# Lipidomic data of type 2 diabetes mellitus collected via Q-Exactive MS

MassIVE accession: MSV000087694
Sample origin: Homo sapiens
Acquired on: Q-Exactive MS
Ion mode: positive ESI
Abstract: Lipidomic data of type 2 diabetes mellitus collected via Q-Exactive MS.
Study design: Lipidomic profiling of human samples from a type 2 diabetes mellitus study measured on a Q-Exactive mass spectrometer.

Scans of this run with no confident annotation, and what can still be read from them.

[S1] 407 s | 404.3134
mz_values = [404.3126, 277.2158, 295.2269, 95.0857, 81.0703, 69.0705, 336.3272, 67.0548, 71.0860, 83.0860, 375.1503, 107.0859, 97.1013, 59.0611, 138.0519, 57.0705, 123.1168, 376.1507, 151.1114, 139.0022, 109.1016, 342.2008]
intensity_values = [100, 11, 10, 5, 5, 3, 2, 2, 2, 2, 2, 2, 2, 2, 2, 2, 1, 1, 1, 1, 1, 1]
ann = ["C23H43NNaO3+ precursor", "", "C18H31O3+", "C7H11+", "C6H9+", "C5H9+", "C22H42NO+", "C5H7+", "C5H11+", "C6H11+", "", "C8H11+", "C7H13+", "", "", "C4H9+", "C9H15+", "", "C10H15O+", "", "C8H13+", ""]
Annotation: C23H43NNaO3+; most likely C23H43NO3 as [M+Na]+. No structure assigned. Likely class: Carboxylic acids and derivatives. This ion alone may not settle the call.

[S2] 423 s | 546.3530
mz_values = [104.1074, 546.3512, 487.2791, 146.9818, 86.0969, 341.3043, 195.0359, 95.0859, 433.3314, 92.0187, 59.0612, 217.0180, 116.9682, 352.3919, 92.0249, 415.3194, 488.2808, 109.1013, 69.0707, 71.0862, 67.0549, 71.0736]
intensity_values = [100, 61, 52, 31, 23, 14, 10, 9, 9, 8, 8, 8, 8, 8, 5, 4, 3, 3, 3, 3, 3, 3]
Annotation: Small ions: 104.1074 C5H14NO+, 95.0859 C7H11+, 86.0969 C5H12N+.

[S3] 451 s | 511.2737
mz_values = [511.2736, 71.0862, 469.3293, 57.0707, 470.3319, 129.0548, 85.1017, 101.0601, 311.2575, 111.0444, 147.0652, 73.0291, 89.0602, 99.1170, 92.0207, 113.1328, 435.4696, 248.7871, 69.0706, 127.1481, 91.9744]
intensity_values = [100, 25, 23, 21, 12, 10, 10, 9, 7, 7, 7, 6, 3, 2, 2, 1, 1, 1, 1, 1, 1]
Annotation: Tentative composition C29H45KO3P+. This ion alone may not settle the call.

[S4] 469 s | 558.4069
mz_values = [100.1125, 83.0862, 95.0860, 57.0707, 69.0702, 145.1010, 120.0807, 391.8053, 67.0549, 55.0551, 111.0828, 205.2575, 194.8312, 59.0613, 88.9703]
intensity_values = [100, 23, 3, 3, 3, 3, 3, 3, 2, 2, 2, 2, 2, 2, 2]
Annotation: Formula candidates: C34H57NO3P+ (score 0.18, explains 61%). Small ions: 100.1125 C6H14N+, 83.0862 C6H11+.

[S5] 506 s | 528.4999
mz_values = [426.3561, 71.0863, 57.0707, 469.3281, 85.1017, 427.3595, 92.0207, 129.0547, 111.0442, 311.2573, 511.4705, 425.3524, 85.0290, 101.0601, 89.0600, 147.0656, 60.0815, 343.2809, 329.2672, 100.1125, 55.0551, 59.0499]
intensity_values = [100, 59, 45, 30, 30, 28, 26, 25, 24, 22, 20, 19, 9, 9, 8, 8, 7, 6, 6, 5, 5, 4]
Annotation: Composition C32H66NO4+; not identified further. This scan alone may not settle the call.

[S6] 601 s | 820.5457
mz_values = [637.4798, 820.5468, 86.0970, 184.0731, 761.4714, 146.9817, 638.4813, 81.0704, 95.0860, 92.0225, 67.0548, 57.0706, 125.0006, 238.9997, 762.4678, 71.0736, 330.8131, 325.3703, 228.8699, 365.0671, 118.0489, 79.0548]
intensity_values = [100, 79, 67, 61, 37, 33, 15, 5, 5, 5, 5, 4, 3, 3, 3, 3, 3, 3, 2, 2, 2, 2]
ann = ["", "C44H80NNaO9P+ precursor", "C5H12N+", "", "", "C2H5NaO4P+", "", "C6H9+", "C7H11+", "", "C5H7+", "C4H9+", "", "", "", "", "", "", "", "", "", ""]
Annotation: Tentative composition C44H80NNaO9P+.

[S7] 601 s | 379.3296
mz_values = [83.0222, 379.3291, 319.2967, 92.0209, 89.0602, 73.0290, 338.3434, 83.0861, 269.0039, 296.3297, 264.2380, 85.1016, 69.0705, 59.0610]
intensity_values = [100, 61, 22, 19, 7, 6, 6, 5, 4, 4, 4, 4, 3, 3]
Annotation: Small ions: 89.0602 C4H9O2+, 73.0290 C3H5O2+.

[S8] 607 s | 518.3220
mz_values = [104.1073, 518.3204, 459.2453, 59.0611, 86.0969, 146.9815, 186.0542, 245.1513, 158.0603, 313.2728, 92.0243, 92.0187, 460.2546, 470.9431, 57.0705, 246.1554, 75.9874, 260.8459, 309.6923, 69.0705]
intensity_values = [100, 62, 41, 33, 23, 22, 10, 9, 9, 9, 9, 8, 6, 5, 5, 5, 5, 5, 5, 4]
ann = ["C5H14NO+", "C24H50NNaO7P+ precursor", "", "", "C5H12N+", "C2H5NaO4P+", "", "", "C10H8NO+", "", "", "", "", "", "C4H9+", "", "", "", "", ""]
Annotation: Probably LPC 16:0, C24H50NO7P, as [M+Na]+. This scan alone may not settle the call.

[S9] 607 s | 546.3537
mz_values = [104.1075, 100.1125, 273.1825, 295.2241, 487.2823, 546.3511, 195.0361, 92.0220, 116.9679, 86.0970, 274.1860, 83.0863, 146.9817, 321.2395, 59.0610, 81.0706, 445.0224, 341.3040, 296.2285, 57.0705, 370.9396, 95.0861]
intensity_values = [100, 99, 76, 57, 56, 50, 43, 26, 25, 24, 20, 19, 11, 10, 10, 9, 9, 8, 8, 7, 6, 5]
ann = ["C5H14NO+", "C6H14N+", "", "", "C23H45NaO7P+", "C26H54NNaO7P+ precursor", "", "", "", "C5H12N+", "", "C6H11+", "C2H5NaO4P+", "", "", "C6H9+", "", "", "", "C4H9+", "", "C7H11+"]
Annotation: A weak lead: LPC 18:0, C26H54NO7P, [M+Na]+.

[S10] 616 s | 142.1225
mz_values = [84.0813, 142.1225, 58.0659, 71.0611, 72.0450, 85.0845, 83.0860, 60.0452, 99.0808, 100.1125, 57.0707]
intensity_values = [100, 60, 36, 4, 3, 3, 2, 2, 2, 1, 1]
ann = ["C5H10N+", "C8H16NO+ precursor", "C3H8N+", "", "", "", "", "", "", "", ""]
Annotation: C8H16NO+; most likely C8H15NO as [M+H]+. No structure assigned.

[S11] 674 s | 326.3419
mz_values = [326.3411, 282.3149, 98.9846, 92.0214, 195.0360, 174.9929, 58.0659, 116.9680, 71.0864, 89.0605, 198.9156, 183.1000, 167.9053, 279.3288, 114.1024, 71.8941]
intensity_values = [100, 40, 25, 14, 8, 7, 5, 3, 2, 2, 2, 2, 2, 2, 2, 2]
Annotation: Tentative composition C21H44NO+. The call may need more than this one scan.

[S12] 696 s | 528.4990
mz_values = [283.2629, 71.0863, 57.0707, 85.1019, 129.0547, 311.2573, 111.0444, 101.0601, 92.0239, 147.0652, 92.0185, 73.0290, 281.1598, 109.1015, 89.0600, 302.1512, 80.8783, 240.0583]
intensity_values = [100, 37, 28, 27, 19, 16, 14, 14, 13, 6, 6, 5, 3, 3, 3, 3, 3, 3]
ann = ["", "C5H11+", "C4H9+", "C6H13+", "C6H9O3+", "", "C6H7O2+", "C5H9O2+", "", "C6H11O4+", "", "C3H5O2+", "", "", "", "", "", ""]
Annotation: C32H66NO4+; most likely C32H62O4 as [M+NH4]+. No structure assigned.
Possible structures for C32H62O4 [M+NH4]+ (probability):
ditridecyl hexanedioate, CCCCCCCCCCCCCOC(=O)CCCCC(=O)OCCCCCCCCCCCCC: 0.06
bis(11-methyldodecyl) hexanedioate, CC(C)CCCCCCCCCCOC(=O)CCCCC(=O)OCCCCCCCCCCC(C)C: 0.05
something else: 0.89

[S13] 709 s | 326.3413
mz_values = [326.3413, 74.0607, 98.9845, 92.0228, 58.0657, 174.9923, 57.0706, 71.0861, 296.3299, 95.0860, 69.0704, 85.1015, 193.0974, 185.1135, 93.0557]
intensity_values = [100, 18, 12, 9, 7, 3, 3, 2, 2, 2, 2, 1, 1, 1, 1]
ann = ["C21H44NO+ precursor", "C3H8NO+", "", "", "C3H8N+", "", "C4H9+", "C5H11+", "", "C7H11+", "C5H9+", "C6H13+", "", "", ""]
Annotation: C21H44NO+; most likely C21H43NO as [M+H]+. No structure assigned.
Possible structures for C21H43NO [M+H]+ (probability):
N-methyl-N-octadecylacetamide, CCCCCCCCCCCCCCCCCCN(C)C(C)=O: 0.06
N-nonadecylacetamide, CCCCCCCCCCCCCCCCCCCNC(C)=O: 0.05
something else: 0.89

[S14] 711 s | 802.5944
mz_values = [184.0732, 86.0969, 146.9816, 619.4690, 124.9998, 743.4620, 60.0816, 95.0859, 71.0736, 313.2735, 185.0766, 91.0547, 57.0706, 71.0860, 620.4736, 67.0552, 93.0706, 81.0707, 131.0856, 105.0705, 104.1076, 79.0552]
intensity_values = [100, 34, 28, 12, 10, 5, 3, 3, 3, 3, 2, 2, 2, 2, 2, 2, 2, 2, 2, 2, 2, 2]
ann = ["C5H15NO4P+", "C5H12N+", "", "", "C2H6O4P+", "", "", "", "", "", "", "", "", "", "", "", "", "", "", "", "", ""]
Annotation: Probably PC 36:2;O, C44H84NO9P, as [M+H]+.

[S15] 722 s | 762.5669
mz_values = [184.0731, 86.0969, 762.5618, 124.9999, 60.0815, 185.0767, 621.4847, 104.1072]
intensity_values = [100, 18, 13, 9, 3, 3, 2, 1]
ann = ["C5H15NO4P+", "C5H12N+", "C41H81NO9P+ precursor", "C2H6O4P+", "", "", "", ""]
Annotation: A weak lead: PC 33:1;O, C41H81NO9P, [M]+.

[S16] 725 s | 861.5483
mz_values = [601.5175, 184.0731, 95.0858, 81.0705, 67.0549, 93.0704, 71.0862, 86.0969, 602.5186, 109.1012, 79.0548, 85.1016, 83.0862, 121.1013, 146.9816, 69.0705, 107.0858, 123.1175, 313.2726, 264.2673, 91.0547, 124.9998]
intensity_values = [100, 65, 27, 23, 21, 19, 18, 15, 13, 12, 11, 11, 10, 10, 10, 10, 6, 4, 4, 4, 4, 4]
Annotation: Small ions: 121.1013 C9H13+, 109.1012 C8H13+, 107.0858 C8H11+, 95.0858 C7H11+, 93.0704 C7H9+, 86.0969 C5H12N+, 85.1016 C6H13+, 83.0862 C6H11+, 81.0705 C6H9+, 79.0548 C6H7+, 71.0862 C5H11+, 69.0705 C5H9+, 67.0549 C5H7+.

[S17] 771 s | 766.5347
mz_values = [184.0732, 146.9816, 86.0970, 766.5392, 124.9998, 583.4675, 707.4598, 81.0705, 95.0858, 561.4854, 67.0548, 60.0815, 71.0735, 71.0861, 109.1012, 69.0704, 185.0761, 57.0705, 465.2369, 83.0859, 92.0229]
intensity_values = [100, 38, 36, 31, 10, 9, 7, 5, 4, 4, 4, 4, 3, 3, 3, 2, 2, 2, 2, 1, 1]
ann = ["", "C2H5NaO4P+", "C5H12N+", "C41H78NNaO8P+ precursor", "", "", "", "C6H9+", "C7H11+", "C34H66NaO4+", "C5H7+", "", "", "", "", "", "", "", "", "", ""]
Annotation: Tentative composition C41H78NNaO8P+. Likely class: Glycerophospholipids.

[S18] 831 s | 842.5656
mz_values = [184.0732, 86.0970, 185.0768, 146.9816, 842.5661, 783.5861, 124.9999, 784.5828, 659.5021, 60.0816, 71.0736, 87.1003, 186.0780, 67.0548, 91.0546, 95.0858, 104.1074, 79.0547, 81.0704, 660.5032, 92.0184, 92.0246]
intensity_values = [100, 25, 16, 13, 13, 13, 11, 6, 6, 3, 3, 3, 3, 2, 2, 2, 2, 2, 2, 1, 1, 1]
ann = ["", "C5H12N+", "", "C2H5NaO4P+", "C47H82NNaO8P+ precursor", "", "", "", "", "", "", "", "", "", "", "", "", "", "", "", "", ""]
Annotation: Tentative composition C47H82NNaO8P+. Likely class: Glycerophospholipids.

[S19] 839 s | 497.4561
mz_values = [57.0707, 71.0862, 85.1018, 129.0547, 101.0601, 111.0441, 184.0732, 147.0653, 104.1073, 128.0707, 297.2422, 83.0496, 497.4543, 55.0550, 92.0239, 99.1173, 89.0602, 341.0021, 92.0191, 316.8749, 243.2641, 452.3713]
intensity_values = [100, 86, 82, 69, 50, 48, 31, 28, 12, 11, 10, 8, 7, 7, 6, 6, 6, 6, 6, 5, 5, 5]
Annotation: Small ions: 129.0547 C6H9O3+, 128.0707 C6H10NO2+, 111.0441 C6H7O2+, 104.1073 C5H14NO+, 101.0601 C5H9O2+, 99.1173 C7H15+, 89.0602 C4H9O2+, 85.1018 C6H13+, 83.0496 C5H7O+, 71.0862 C5H11+.

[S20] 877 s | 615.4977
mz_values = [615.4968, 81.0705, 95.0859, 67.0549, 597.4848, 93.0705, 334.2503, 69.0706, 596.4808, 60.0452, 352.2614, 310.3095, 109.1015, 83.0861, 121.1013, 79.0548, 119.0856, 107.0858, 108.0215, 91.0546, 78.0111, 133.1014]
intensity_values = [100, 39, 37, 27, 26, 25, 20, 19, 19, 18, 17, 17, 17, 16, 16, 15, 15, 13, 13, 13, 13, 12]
ann = ["C39H67O5+ precursor", "C6H9+", "C7H11+", "C5H7+", "", "C7H9+", "C21H34O3+•", "C5H9+", "C39H64O4+•", "", "C21H36O4+•", "", "C8H13+", "C6H11+", "C9H13+", "C6H7+", "C9H11+", "C8H11+", "C6H4O2+•", "C7H7+", "", "C10H13+"]
Annotation: Tentative composition C39H67O5+.

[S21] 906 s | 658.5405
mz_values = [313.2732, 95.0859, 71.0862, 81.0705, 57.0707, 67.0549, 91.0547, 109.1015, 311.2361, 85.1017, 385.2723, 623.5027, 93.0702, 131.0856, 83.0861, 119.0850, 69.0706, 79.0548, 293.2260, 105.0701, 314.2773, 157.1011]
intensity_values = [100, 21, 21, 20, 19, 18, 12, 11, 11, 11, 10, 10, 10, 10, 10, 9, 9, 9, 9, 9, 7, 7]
ann = ["", "C7H11+", "C5H11+", "C6H9+", "C4H9+", "C5H7+", "C7H7+", "C8H13+", "", "C6H13+", "", "", "C7H9+", "C10H11+", "C6H11+", "C9H11+", "C5H9+", "C6H7+", "", "C8H9+", "", "C12H13+"]
Annotation: Composition C41H72NO5+; not identified further.

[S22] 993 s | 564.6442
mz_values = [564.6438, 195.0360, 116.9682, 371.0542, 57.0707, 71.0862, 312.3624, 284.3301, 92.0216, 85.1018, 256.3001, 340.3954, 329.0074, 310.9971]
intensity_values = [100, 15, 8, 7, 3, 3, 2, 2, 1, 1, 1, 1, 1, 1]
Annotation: Small ions: 85.1018 C6H13+, 71.0862 C5H11+.
